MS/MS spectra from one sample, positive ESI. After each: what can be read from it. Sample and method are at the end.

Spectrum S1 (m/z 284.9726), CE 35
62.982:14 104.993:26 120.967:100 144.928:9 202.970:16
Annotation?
Reads as inorganic or metal-containing ion. RT = 7.3 min

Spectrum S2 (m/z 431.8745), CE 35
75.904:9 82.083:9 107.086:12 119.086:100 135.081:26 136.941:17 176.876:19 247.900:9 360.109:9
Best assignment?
Reads as inorganic or metal-containing ion. A better scan would help confirm this. RT = 7.2 min

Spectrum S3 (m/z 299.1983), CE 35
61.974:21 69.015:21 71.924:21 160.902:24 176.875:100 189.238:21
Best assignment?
Tentative composition C15H32KO3+. Another ion of the same compound would help confirm this. Some main peaks are unassigned, so the spectrum may be mixed. The spectrum may be mixed. RT = 7.2 min

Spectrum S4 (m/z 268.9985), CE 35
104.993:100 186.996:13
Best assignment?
Likely salt cluster ion: C6H9O6Na4+. RT = 7.3 min

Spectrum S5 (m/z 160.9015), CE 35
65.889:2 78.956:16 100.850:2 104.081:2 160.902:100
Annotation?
Reads as inorganic or metal-containing ion. RT = 7.2 min

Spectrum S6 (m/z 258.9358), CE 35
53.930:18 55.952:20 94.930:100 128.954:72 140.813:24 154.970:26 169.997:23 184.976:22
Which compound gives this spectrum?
Reads as inorganic or metal-containing ion. RT = 7.3 min

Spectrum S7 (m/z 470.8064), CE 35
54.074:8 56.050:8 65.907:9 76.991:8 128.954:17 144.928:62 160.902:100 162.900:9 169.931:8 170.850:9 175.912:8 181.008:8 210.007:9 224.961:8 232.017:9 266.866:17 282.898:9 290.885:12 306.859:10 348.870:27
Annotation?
Reads as inorganic or metal-containing ion. RT = 7.2 min

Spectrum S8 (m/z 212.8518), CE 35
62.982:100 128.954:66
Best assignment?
Reads as inorganic or metal-containing ion. A better scan would help confirm this. RT = 7.2 min

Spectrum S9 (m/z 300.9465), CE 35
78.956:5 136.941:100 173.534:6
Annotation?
Likely salt cluster ion: C6H9O6Na2K2+. RT = 7.2 min

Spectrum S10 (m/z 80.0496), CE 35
53.039:9[C4H5+ (loss of HCN)] 76.963:1 80.050:100[C5H6N+ (precursor)]
What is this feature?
Ion formula C5H6N+; adduct and structure open. RT = 7.2 min

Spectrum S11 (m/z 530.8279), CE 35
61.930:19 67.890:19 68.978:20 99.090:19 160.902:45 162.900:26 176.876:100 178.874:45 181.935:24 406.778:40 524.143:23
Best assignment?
Reads as inorganic or metal-containing ion. RT = 7.2 min

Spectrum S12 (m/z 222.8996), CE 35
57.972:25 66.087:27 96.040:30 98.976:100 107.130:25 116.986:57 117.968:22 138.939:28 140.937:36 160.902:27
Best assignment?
Reads as inorganic or metal-containing ion. RT = 7.2 min

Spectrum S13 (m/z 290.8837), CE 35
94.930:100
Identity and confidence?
Reads as inorganic or metal-containing ion. RT = 7.2 min

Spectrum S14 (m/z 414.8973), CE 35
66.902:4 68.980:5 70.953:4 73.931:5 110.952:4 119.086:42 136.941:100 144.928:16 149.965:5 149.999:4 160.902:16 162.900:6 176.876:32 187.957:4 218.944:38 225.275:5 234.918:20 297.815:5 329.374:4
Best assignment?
Reads as inorganic or metal-containing ion. A better scan would help confirm this. RT = 7.2 min

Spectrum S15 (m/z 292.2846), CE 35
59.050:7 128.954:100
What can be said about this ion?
Ion formula C16H38NO3+; adduct and structure open. A better scan would help confirm this. Some main peaks are unassigned, so the spectrum may be mixed. RT = 7.2 min

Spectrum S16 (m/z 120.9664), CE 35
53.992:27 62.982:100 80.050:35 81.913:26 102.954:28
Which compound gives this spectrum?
Reads as inorganic or metal-containing ion. RT = 7.3 min

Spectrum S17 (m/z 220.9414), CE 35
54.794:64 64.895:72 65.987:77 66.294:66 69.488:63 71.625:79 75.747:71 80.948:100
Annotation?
Reads as inorganic or metal-containing ion. A better scan would help confirm this. RT = 7.3 min

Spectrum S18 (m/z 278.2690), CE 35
57.070:40[C4H9+] 59.050:100[C3H7O+] 62.982:6 71.086:38[C5H11+] 85.102:27[C6H13+ (loss of C9H23NO3)] 103.076:74[C5H11O2+ (loss of C10H25NO)] 112.896:5 114.894:5 121.086:13[C5H13O3+ (loss of C10H23N)] 128.954:78 149.024:7
What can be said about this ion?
[M+NH4]+ of C15H32O3; a weak lead is 1-[2-(2-methoxyethoxy)ethoxy]decane, CCCCCCCCCCOCCOCCOC or something close to it. Likely class: Organooxygen compounds. RT = 7.2 min.
Chance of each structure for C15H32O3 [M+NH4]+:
1-[2-(2-methoxyethoxy)ethoxy]decane, CCCCCCCCCCOCCOCCOC: 0.50
2-(1-decoxypropan-2-yloxy)ethanol, CCCCCCCCCCOCC(C)OCCO: 0.04
something else: 0.46

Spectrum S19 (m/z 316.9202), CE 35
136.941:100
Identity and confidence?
Reads as inorganic or metal-containing ion. RT = 7.2 min

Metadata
Source: Vibrio cholerae
MS platform: Thermo Fusion Orbitrap
Strain: N16961 background
Method: hilic pos
Material: bacterial cells
Study: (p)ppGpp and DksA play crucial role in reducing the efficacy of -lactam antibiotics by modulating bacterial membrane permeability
